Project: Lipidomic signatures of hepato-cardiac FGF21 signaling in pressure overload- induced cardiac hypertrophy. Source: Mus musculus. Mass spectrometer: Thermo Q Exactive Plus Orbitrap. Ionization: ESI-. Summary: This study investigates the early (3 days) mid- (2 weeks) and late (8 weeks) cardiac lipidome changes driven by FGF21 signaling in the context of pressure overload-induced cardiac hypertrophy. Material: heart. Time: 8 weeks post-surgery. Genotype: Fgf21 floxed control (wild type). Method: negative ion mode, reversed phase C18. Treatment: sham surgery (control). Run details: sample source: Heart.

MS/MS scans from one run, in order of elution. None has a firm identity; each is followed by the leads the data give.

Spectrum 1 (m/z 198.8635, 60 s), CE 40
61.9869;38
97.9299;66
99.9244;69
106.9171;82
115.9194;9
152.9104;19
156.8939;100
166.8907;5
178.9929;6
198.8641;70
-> Likely inorganic or metal-containing ion. (p = 0.80) The spectrum may be mixed.

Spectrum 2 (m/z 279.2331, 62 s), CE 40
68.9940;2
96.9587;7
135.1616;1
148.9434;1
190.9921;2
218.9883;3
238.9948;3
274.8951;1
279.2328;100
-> Composition C18H31O2-; not identified further. May be an in-source fragment.

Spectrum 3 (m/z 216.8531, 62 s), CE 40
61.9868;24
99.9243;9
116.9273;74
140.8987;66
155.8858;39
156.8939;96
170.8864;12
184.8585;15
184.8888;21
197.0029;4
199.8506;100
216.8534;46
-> Likely inorganic or metal-containing ion. (p = 0.80)

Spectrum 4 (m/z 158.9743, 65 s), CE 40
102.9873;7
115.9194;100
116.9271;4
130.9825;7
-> Likely inorganic or metal-containing ion. (p = 0.80)

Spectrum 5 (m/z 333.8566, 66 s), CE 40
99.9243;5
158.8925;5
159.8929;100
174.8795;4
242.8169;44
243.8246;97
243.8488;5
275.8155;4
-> Likely inorganic or metal-containing ion. (p = 0.80)

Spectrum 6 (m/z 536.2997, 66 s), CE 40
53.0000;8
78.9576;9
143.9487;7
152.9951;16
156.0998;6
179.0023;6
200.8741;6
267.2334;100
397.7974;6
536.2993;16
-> Best ion formula, uncertain: C25H47NO9P-. Likely class: Glycerophospholipids. (p = 0.69).
Annotated peaks: 536.2993 = C25H47NO9P- (precursor); 267.2334 = C17H31O2-; 152.9951 = C3H6O5P-

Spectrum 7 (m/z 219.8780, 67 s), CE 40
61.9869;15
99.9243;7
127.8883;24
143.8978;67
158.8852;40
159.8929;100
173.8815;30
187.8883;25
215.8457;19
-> Likely inorganic or metal-containing ion. (p = 0.80)

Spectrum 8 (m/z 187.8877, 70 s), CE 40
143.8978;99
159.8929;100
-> Likely inorganic or metal-containing ion. (p = 0.80)

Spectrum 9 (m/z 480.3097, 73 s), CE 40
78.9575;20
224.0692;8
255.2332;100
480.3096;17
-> Likely formula C23H48NO7P ([M-H]-, ion C23H47NO7P-). Likely class: Glycerophospholipids. (p = 0.99).
Possible structures for C23H48NO7P [M-H]- (probability): CCCCCCCCCCCCCCCC(=O)OCC(O)COP(=O)(O)OCCN(C)C 30%; other 70%
Annotated peaks: 480.3096 = C23H47NO7P- (precursor); 255.2332 = C16H31O2-; 224.0692 = C7H15NO5P-

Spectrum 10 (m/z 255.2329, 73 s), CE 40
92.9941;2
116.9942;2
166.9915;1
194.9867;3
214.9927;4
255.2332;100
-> Composition C16H31O2-; not identified further. May be an in-source fragment.

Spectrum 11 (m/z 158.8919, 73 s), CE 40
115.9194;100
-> Likely inorganic or metal-containing ion. (p = 0.80) The spectrum may be mixed.

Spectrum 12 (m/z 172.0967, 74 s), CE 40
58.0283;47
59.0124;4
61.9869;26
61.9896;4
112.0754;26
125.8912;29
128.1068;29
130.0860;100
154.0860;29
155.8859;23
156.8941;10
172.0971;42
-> Best ion formula, uncertain: C8H14NO3-.

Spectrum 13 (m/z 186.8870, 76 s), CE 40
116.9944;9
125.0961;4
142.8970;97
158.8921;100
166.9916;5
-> Likely inorganic or metal-containing ion. (p = 0.80)

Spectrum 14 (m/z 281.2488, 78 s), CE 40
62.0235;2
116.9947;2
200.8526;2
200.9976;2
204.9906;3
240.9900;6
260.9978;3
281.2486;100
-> Composition C18H33O2-; not identified further. May be an in-source fragment.

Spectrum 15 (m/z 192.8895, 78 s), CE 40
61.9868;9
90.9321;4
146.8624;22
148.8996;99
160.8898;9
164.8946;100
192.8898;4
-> Likely inorganic or metal-containing ion. (p = 0.80)
